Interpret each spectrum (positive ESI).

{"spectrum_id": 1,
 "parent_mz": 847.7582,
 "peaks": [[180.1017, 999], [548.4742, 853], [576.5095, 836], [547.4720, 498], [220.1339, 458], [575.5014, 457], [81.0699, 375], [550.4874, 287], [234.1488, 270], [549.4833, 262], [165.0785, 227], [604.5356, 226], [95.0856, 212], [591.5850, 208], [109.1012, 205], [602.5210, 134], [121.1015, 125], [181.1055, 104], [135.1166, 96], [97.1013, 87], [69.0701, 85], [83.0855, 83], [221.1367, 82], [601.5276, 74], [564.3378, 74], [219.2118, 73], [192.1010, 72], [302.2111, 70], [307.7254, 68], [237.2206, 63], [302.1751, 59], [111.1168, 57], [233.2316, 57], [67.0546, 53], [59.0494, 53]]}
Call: Ion formula C53H100NO6+; adduct and structure open. Class: Glycerolipids. What was isolated is the M+1 isotope of that ion.

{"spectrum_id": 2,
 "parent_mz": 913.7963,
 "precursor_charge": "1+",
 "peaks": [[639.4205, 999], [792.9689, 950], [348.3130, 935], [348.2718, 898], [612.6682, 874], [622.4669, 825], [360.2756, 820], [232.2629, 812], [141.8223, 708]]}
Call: Ion formula probably C57H105N2O6+. This ion alone may not settle the call. Much of the strong signal is not assigned to this ion.

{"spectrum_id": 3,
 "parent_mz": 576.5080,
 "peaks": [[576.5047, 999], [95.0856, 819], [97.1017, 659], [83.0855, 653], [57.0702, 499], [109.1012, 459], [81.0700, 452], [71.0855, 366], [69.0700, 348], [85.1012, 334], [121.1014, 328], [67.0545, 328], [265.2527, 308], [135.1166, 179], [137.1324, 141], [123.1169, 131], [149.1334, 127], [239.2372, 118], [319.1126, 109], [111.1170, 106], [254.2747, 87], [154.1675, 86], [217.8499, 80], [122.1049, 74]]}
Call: Ion formula probably C37H67O4+.

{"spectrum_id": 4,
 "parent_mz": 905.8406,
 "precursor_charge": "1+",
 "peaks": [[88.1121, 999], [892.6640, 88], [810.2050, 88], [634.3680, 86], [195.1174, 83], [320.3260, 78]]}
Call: Ion formula probably C57H110NO6+. What was isolated is the M+1 isotope of that ion.

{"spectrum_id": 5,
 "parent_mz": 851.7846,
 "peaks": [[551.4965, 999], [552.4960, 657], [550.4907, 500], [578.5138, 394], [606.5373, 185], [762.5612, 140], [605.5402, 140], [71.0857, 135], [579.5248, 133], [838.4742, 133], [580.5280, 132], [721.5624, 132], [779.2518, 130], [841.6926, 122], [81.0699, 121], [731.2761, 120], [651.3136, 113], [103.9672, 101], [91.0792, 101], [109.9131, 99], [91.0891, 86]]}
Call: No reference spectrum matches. Formula: undetermined. Fragments with one fitting formula: 81.0699 C6H9+, 71.0857 C5H11+.

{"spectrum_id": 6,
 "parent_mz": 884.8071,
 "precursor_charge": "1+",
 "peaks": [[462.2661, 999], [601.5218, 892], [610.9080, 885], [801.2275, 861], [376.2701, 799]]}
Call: Ion formula probably C57H106NO5+.

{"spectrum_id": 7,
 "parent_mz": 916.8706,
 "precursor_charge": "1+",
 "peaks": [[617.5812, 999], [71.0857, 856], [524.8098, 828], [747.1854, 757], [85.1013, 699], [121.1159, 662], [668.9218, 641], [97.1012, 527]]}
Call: Ion formula probably C59H114NO5+.

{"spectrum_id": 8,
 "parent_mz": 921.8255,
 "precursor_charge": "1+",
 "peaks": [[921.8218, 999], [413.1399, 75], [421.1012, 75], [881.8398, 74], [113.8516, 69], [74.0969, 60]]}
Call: Ion formula probably C59H110NaO5+. This ion alone may not settle the call.

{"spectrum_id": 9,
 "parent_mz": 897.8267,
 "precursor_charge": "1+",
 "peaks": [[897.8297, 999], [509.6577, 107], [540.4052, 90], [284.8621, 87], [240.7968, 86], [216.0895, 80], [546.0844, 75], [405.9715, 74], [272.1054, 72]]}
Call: Ion formula probably C57H110NaO5+. This ion alone may not settle the call.

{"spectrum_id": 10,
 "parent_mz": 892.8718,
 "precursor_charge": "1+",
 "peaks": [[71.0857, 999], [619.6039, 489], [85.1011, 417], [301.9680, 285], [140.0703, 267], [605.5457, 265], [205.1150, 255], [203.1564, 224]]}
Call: Ion formula probably C57H114NO5+.
Peak formulas, by exact mass: 71.0857: C5H11+; 85.1011: C6H13+; 619.6039: C41H79O3+

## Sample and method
Source: Homo sapiens
Instrument: Thermo Q Exactive Orbitrap
Material: LNCaP AI cells
Method: positive polarity, reversed-phase C18
Extract: butanol-methanol (1:1)
Strain: LNCaP AI
This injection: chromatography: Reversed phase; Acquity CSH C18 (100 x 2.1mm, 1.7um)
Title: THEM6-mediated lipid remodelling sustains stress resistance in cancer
